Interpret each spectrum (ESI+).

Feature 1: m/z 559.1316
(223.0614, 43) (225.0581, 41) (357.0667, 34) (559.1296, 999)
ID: Reads as siloxane background ion. This scan alone may not settle the call. RT = 509 s

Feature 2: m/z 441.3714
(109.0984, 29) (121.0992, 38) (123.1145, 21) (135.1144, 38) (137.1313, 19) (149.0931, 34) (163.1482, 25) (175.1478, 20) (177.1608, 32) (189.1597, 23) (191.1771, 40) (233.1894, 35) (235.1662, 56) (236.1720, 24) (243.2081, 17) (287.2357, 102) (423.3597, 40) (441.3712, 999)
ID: Neutral losses: H2O to 423.3597. Ion formula C30H49O2+; adduct and structure open. This scan alone may not settle the call. RT = 535 s

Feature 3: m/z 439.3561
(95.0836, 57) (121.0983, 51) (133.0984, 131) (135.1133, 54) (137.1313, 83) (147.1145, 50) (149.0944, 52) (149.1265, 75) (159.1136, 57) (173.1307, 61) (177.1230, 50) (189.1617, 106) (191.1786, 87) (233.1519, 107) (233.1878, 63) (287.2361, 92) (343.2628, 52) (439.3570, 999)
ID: Ion formula probably C30H47O2+. RT = 548 s

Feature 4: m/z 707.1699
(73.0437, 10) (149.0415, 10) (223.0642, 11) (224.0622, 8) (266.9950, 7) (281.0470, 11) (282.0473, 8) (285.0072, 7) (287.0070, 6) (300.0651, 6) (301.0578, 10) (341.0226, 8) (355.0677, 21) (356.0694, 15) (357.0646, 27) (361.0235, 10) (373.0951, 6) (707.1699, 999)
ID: Reads as siloxane background ion. This scan alone may not settle the call. RT = 574 s

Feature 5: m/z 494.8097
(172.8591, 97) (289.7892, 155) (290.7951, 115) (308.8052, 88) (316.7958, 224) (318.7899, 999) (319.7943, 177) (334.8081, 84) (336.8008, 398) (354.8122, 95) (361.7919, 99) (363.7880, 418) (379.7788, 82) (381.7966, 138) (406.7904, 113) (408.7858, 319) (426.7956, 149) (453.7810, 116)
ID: Reads as inorganic or metal-containing ion. RT = 651 s

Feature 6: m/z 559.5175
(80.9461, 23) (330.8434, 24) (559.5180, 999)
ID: Ion formula probably C34H68N2NaO2+. This ion alone may not settle the call. RT = 682 s

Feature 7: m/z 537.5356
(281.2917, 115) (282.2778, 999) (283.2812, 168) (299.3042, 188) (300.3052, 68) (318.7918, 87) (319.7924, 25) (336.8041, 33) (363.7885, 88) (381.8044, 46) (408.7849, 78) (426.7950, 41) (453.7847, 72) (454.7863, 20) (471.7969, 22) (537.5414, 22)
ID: [M+H]+ of C34H68N2O2; a weak lead is N-[2-(hexadecanoylamino)ethyl]hexadecanamide, CCCCCCCCCCCCCCCC(=O)NCCNC(=O)CCCCCCCCCCCCCCC or something close to it. This scan alone may not settle the call. RT = 684 s.
Structure candidates for C34H68N2O2 [M+H]+, most likely first: N-[2-(hexadecanoylamino)ethyl]hexadecanamide, CCCCCCCCCCCCCCCC(=O)NCCNC(=O)CCCCCCCCCCCCCCC (59%); something else (41%)

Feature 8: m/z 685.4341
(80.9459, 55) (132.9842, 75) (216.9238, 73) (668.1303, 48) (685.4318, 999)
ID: Ion formula C42H63NaO4P+; adduct and structure open. This ion alone may not settle the call. RT = 693 s

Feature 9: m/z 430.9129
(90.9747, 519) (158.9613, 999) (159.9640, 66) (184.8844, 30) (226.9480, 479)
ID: Reads as inorganic or metal-containing ion. RT = 728 s

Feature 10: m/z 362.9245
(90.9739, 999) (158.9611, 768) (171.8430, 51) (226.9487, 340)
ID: Reads as inorganic or metal-containing ion. RT = 728 s

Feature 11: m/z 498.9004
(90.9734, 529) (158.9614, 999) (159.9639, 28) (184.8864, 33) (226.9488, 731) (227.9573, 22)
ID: Likely salt cluster ion: C7H3O10F6Na6+. RT = 728 s

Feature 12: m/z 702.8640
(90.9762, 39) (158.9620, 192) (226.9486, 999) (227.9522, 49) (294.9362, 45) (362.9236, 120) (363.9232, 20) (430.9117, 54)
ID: Likely salt cluster ion: C7H14O21P2Na9+. RT = 729 s

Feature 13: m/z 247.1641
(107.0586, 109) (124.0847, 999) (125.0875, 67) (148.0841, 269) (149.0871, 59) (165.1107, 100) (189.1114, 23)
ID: Ion formula probably C12H19N6+. This scan alone may not settle the call. Much of the strong signal is not assigned to this ion. RT = 729 s

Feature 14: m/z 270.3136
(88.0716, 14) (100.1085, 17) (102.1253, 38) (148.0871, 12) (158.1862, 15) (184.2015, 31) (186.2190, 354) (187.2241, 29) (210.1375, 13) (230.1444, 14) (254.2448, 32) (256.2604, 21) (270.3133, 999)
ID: Ion formula C18H40N+; adduct and structure open. This scan alone may not settle the call. RT = 729 s

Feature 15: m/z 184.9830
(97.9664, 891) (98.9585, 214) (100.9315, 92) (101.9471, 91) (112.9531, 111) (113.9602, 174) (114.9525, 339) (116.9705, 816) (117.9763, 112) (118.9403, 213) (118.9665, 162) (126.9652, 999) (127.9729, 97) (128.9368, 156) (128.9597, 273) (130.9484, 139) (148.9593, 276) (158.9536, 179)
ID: Reads as inorganic or metal-containing ion. RT = 733 s

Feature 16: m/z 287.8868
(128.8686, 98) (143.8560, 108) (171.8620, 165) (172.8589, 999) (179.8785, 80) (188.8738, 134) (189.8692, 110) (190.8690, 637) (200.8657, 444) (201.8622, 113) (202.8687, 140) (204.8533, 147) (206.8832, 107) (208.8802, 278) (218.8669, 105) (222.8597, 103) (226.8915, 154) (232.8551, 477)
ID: Reads as inorganic or metal-containing ion. RT = 738 s

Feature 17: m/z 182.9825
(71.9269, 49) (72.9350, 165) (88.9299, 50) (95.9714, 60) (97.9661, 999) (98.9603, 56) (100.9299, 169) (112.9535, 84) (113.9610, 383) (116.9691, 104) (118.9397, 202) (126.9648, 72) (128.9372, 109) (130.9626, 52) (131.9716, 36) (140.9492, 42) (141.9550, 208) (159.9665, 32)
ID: Reads as inorganic or metal-containing ion. RT = 741 s

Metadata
Organism or sample type: Homo sapiens
Acquired on: maXis
Preparation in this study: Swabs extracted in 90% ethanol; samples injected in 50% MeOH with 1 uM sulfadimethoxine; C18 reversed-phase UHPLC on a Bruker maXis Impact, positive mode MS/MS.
Clinical group: pregnant
Material: vaginal swab
Method: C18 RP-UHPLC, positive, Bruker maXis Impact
Treatment: before probiotic supplement
Study: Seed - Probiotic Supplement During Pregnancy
